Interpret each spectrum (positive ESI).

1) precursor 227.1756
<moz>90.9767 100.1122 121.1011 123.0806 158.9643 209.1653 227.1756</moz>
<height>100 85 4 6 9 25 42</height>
<assignment>"" "C6H14N+" "C9H13+" "" "" "C12H21N2O+ loss of H2O" "C12H23N2O2+ (precursor)"</assignment>
Annotation: Ion formula C12H23N2O2+; adduct and structure open. This scan alone may not settle the call. Estimated probability 0.98. tR 507 s.

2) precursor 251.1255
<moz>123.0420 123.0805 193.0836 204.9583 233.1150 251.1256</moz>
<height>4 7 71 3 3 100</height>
<assignment>"" "" "C9H14NaO3+ loss of C3H6O" "" "C12H18NaO3+ loss of H2O" "C12H20NaO4+ (precursor)"</assignment>
Annotation: C12H20NaO4+; most likely C12H20O4 as [M+Na]+. No structure assigned. Estimated probability 0.73. tR 512 s.

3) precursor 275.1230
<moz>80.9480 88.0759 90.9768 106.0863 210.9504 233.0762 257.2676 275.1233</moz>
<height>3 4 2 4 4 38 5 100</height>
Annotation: Precursor loses C3H6 to 233.0762. Small ions: 106.0863 C4H12NO2+, 88.0759 C4H10NO+. tR 528 s.

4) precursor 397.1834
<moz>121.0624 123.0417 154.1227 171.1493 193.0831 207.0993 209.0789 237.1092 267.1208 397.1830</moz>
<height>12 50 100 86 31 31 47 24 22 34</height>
<assignment>"C6H10NaO+" "" "" "" "C9H14NaO3+" "C10H16NaO3+" "C9H14NaO4+" "C11H18NaO4+" "C12H20NaO5+" "C18H30NaO8+ (precursor)"</assignment>
Annotation: C18H30NaO8+; most likely C18H30O8 as [M+Na]+. No structure assigned. This scan alone may not settle the call. Estimated probability 0.73. tR 519 s.

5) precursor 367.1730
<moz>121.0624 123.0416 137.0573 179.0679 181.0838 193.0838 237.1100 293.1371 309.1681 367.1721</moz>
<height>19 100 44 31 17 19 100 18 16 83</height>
<assignment>"C6H10NaO+" "" "" "C8H12NaO3+" "C8H14NaO3+" "C9H14NaO3+" "C11H18NaO4+" "C14H22NaO5+ loss of C3H6O2" "C15H26NaO5+ loss of C2H2O2" "C17H28NaO7+ (precursor)"</assignment>
Annotation: C17H28NaO7+; most likely C17H28O7 as [M+Na]+. No structure assigned. Estimated probability 0.83. tR 528 s.

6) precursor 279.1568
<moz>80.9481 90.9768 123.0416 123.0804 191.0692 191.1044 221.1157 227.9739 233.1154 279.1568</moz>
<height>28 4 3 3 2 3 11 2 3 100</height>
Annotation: Ion formula probably C14H24NaO4+. tR 518 s.

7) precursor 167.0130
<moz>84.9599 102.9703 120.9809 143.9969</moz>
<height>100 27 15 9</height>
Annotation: Likely inorganic or metal-containing ion. Estimated probability 0.80. tR 527 s.

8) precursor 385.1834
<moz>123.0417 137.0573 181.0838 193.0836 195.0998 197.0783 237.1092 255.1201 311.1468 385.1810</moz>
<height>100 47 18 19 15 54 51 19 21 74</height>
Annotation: Formula candidates: C17H30NaO8+ (93% of fragment height). tR 524 s.

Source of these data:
Study organism: Coral
MS platform: Q Exactive
Project: Coral Organelles
Tags: Coral, non-targted metabolomics
Repository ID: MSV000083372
